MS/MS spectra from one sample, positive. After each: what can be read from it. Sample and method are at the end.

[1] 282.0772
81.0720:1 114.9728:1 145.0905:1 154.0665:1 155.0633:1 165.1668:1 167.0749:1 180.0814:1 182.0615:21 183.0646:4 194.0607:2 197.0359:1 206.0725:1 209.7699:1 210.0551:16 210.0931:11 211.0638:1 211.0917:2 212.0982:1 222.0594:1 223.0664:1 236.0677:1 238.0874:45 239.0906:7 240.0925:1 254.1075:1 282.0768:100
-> Tentative composition C16H12NO4+. A better scan would help confirm this. Retention time: 2.0 min.

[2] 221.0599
90.9769:6 108.0688:9[C6H8N2+•] 133.0596:3 135.0418:3 163.0352:5 164.9662:6 170.0722:8 185.0836:21 186.0579:5 186.0905:72[C10H10N4+•] 187.0921:9 190.9091:5 192.1058:7 196.9413:4 197.9266:4 199.0043:4 202.0873:5 203.0009:3 205.1973:3 221.0591:100[C10H10ClN4+ (precursor)]
-> Likely formula C10H9ClN4 ([M+H]+, ion C10H10ClN4+). A better scan would help confirm this. Retention time: 2.2 min.
Chance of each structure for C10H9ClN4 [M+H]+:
4-N-(5-chloropyrimidin-2-yl)benzene-1,4-diamine, Nc1ccc(Nc2ncc(Cl)cn2)cc1, p=0.24
Nc1ccc(Nc2nccc(Cl)n2)cc1 (in silico), p=0.11
4-N-(6-chloropyridazin-3-yl)benzene-1,4-diamine, Nc1ccc(Nc2ccc(Cl)nn2)cc1, p=0.03
other, p=0.62

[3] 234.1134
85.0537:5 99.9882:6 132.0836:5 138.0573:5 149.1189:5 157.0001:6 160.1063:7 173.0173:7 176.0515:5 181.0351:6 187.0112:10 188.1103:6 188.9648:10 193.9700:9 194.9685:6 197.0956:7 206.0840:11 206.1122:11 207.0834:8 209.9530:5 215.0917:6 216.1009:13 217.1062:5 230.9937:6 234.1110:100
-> Tentative composition C13H16NO3+. A better scan would help confirm this. Retention time: 2.3 min.

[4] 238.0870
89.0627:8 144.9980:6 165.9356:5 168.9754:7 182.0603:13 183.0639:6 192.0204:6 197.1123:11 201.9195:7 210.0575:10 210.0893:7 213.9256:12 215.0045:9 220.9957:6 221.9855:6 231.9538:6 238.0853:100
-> Tentative composition C15H12NO2+. May be an in-source fragment. Retention time: 2.3 min.

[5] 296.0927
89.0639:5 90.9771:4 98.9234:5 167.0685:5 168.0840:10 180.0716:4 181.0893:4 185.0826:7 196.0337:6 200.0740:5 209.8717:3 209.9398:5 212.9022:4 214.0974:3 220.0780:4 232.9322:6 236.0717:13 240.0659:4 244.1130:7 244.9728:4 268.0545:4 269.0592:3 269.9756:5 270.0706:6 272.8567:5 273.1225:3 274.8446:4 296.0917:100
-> Tentative composition C17H14NO4+. A better scan would help confirm this. Retention time: 2.5 min.

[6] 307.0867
96.0731:2 104.0289:1 109.0474:1 110.0634:1 120.0442:2[C7H6NO+] 122.0713:2[C6H8N3+] 123.0797:3[C8H11O+] 124.0889:11 136.0393:3[C7H6NO2+] 138.0557:3[C7H8NO2+] 148.0541:6[C4H10N3OS+] 149.0534:2 176.0202:1 183.9631:1 184.0069:7[C7H6NO3S+] 185.0096:2 186.0347:4[C8H10O3S+•] 190.0881:1 192.1049:3 195.0052:1 204.0435:12[C6H10N3O3S+] 205.0455:3 212.1094:1 213.1135:2[C12H13N4+ (CH2O3S lost)] 241.1084:6[C13H13N4O+ (H2O2S lost)] 262.9138:1 305.1522:2 307.0864:100[C13H15N4O3S+ (precursor)]
-> Tentatively Cc1cc(C)nc(NS(=O)(=O)c2ccc(NC=O)cc2)n1 (C13H14N4O3S, [M+H]+). Class: Benzene and substituted derivatives. Retention time: 2.7 min.
Chance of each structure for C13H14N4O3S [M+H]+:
Cc1cc(C)nc(NS(=O)(=O)c2ccc(NC=O)cc2)n1, p=0.69
other, p=0.31

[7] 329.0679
118.9423:8 119.0858:15[C9H11+] 124.0194:11[C4H7NNaS+] 136.9867:11 140.0686:11 154.0668:8 168.0750:9 168.8663:8 171.1129:11 182.0618:25 182.0991:9 183.0630:8 184.0833:10[C9H11N3Na+] 210.0568:50 210.0937:22 214.9025:14 238.0857:100[C13H10N4O+•] 239.0924:11[C13H11N4O+ (H3NaO2S lost)] 274.9077:9 282.0761:82 283.0832:9 283.1775:9 284.1357:16 286.0870:11 295.9325:11 307.0911:12 310.1065:95 311.1082:11
-> Tentatively Cc1cc(C)nc(NS(=O)(=O)c2ccc(NC=O)cc2)n1 (C13H14N4O3S, [M+Na]+). This ion alone may not settle the call. Retention time: 2.7 min.

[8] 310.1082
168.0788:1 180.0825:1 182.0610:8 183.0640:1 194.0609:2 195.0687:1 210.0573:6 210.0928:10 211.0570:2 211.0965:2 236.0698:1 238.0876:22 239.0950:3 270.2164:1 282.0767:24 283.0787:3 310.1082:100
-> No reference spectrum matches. Candidate ion formulas, none certain: C15H17FNO5+ 0.12. Losses from the precursor: C2H4 to 282.0767. Retention time: 2.8 min.

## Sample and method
Species named by the depositors: Homo sapiens
Mass spectrometer: maXis
Preparation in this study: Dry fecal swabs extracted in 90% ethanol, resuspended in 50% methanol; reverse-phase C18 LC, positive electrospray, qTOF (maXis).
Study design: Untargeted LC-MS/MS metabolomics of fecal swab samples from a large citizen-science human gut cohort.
Data set: AmericanGut3K dataset
Accession: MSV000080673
